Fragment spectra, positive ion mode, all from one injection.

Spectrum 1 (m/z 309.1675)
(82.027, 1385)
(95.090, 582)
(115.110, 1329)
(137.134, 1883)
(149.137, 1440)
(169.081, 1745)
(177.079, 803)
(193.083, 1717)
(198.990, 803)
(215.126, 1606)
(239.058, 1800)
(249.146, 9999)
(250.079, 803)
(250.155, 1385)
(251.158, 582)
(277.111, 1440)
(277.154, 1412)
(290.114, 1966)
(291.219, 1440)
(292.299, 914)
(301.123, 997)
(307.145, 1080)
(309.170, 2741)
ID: C15H26NaO5+; most likely C15H26O5 as [M+Na]+. No structure assigned. Another ion of the same compound would help confirm this. (p = 0.73). Retention time: 5.7 min.
Peaks: 137.134 C10H17+; 193.083 C9H14NaO3+; 249.146 C13H22NaO3+ loss of C2H4O2; 309.170 C15H26NaO5+ precursor

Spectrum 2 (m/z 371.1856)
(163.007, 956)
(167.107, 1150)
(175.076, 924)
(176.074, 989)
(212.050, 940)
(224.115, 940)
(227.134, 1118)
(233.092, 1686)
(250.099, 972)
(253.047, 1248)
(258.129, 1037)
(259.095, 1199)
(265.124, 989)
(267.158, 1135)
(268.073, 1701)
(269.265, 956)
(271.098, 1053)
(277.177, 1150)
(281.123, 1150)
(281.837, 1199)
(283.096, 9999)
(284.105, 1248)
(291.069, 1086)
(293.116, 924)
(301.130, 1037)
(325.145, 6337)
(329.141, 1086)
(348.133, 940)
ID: Ion formula probably C22H27O5+. (p = 0.86). Retention time: 5.7 min.
Peaks: 167.107 C10H15O2+; 175.076 C11H11O2+; 259.095 C15H15O4+; 265.124 C18H17O2+; 267.158 C15H23O4+; 271.098 C16H15O4+; 283.096 C17H15O4+ loss of C5H12O; 293.116 C19H17O3+ loss of C3H10O2; 325.145 C20H21O4+ loss of C2H6O

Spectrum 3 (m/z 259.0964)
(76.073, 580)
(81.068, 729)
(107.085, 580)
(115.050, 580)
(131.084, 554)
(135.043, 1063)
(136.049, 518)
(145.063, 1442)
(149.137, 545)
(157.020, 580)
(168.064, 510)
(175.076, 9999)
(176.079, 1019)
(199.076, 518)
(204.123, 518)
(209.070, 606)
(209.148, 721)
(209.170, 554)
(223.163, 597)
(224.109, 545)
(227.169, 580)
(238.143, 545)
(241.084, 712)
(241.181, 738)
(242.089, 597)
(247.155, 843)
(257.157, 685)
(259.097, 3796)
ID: C15H15O4+; most likely C15H14O4 as [M+H]+. No structure assigned. (p = 0.90). Retention time: 5.7 min.
Peaks: 107.085 C8H11+; 135.043 C8H7O2+; 175.076 C11H11O2+ loss of C4H4O2; 199.076 C13H11O2+ loss of C2H4O2; 241.084 C15H13O3+ loss of H2O; 259.097 C15H15O4+ precursor
Structure candidates for C15H14O4 [M+H]+, most likely first: Acetomenaphthone, CC(=O)Oc1cc(C)c(OC(C)=O)c2ccccc12: 32%; CC(=O)Oc1ccc(OC(C)=O)c2c1C1C=CC2C1: 8%; [3-acetyloxy-4-(3-methylbut-3-en-1-ynyl)phenyl] acetate, C=C(C)C#Cc1ccc(OC(C)=O)cc1OC(C)=O: 5%; [4-acetyloxy-3-(3-methylbut-3-en-1-ynyl)phenyl] acetate, C=C(C)C#Cc1cc(OC(C)=O)ccc1OC(C)=O: 5%; CC(=O)Oc1cc2c(cc1OC(C)=O)C1C=CC2C1: 4%; not listed: 46%

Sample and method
Organism listed for the study: Homo sapiens
Mass spectrometer: maXis
Preparation in this study: Products extracted in 50:50 ethanol/water, dried, resuspended with internal standards (fluconazole, amitriptyline); UPLC C18 column, maXis Q-TOF, positive ESI, data-dependent MS/MS, m/z 80-2000.
Run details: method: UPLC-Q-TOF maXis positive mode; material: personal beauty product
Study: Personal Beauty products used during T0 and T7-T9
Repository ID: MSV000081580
